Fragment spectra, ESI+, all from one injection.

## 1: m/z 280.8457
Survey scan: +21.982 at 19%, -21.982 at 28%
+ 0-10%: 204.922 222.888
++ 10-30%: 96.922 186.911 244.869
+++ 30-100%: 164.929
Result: Reads as inorganic or metal-containing ion. Retention time: 1.2 min. Collision energy 30.

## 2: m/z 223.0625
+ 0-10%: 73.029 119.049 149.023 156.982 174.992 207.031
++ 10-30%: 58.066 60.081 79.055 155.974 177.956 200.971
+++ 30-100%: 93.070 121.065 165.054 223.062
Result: Fragments with one fitting formula: 121.065 C8H9O+, 93.070 C7H9+, 79.055 C6H7+. Retention time: 0.8 min. Collision energy 30.

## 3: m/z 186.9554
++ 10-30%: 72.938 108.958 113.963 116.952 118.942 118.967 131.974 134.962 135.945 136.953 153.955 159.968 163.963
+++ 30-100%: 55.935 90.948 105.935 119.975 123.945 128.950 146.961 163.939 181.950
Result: Reads as inorganic or metal-containing ion. The spectrum may be mixed. Retention time: 0.9 min. Collision energy 30.

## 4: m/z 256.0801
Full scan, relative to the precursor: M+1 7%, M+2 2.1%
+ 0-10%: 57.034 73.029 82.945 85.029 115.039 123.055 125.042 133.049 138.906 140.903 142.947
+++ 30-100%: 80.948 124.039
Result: C11H14NO6+; most likely C11H13NO6 as [M+H]+. No structure assigned. Retention time: 1.4 min. Collision energy 30.
Assigned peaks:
- 133.049: C5H9O4+
- 124.039: C6H6NO2+
Chance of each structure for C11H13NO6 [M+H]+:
- 32% ribosylnicotinic acid, O=C([O-])c1ccc[n+](C2OC(CO)C(O)C2O)c1
- 6% O=Cc1ccc(=O)n(C2OC(CO)C(O)C2O)c1
- 5% O=C([O-])c1ccc[n+](C2OCC(O)C(O)C2O)c1
- 57% other

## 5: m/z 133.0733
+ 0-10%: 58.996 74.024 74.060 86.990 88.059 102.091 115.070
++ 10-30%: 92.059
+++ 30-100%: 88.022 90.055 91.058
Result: Fragments with one fitting formula: 90.055 C3H8NO2+. The spectrum may be mixed. Retention time: 1.5 min. Collision energy 30.

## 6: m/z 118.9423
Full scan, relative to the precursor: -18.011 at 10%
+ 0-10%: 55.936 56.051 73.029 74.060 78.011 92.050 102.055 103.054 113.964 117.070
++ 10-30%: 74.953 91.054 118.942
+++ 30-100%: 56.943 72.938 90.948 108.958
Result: Reads as inorganic or metal-containing ion. Retention time: 1.0 min. Collision energy 30.

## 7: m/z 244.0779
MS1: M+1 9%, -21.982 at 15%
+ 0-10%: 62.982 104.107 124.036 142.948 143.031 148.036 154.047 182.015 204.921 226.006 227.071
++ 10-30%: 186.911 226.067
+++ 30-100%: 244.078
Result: C8H15NNaO6+; most likely C8H15NO6 as [M+Na]+. No structure assigned. Retention time: 1.4 min. Collision energy 30.

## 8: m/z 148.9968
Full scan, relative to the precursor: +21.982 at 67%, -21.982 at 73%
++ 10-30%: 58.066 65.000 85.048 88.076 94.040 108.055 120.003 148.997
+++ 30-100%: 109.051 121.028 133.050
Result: The ion is C2H7NaO4P+. This ion alone may not settle the call. Retention time: 1.5 min. Collision energy 30.

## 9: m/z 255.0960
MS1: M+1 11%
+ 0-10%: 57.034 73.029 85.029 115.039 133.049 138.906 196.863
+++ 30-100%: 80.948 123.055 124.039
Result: [M]+ of C11H15N2O5; best candidate, uncertain: Nicotinamide riboside, NC(=O)c1ccc[n+](C2OC(CO)C(O)C2O)c1. Retention time: 1.5 min. Collision energy 30.
Assigned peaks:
- 133.049: C5H9O4+
- 124.039: C6H6NO2+
- 123.055: C6H7N2O+
- 115.039: C5H7O3+
- 57.034: C3H5O+
Chance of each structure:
- 69% Nicotinamide riboside, NC(=O)c1ccc[n+](C2OC(CO)C(O)C2O)c1 as [M]+
- 10% NC(=O)c1ccc[n+](C2(CO)OCC(O)C2O)c1 as [M]+
- 7% O=C(NC1OC(CO)C(O)C1O)c1ccccn1 as [M+H]+
- 14% other

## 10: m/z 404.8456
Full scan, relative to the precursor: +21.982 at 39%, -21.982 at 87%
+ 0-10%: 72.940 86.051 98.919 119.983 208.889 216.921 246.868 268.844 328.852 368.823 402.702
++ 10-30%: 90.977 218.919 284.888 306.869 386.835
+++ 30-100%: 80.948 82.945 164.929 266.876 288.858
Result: Reads as inorganic or metal-containing ion. Retention time: 1.2 min. Collision energy 30.

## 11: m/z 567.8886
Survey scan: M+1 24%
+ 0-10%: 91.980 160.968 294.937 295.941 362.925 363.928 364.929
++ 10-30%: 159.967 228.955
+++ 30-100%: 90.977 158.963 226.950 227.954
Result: Reads as inorganic or metal-containing ion. Retention time: 1.2 min. Collision energy 30.

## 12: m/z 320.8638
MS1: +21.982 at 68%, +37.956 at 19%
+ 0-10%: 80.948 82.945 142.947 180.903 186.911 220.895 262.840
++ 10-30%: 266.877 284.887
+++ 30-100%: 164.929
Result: Reads as inorganic or metal-containing ion. Retention time: 1.4 min. Collision energy 30.

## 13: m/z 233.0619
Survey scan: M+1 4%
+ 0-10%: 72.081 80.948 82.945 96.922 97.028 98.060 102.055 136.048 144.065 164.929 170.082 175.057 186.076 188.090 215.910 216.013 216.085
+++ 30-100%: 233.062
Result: Fragments with one fitting formula: 97.028 C5H5O2+. Retention time: 1.4 min. Collision energy 30.

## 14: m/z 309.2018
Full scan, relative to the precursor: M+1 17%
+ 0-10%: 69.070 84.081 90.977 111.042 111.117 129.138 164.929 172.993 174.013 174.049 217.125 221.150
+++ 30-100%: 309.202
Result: Fragments with one fitting formula: 129.138 C7H17N2+, 111.117 C8H15+, 84.081 C5H10N+. Possible markers: 84.081 (lysine or pipecolate immonium). Retention time: 1.2 min. Collision energy 30.

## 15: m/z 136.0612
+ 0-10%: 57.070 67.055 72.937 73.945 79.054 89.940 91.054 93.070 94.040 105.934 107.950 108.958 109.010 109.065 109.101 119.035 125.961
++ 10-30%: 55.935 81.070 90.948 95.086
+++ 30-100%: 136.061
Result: Best ion formula, uncertain: C5H6N5+. The spectrum may be mixed. Retention time: 0.8 min. Collision energy 30.

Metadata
Organism or sample type: Homo sapiens
Genotype: SIRT3 knockdown (shSIRT3)
Strain: RKO
Method: positive mode, HSS T3 reversed phase
Time: 72 h pyruvate deprivation
Material: colorectal cancer cells
Treatment: nicotinamide 10 mM for 6 h, then pyruvate deprivation
Dataset: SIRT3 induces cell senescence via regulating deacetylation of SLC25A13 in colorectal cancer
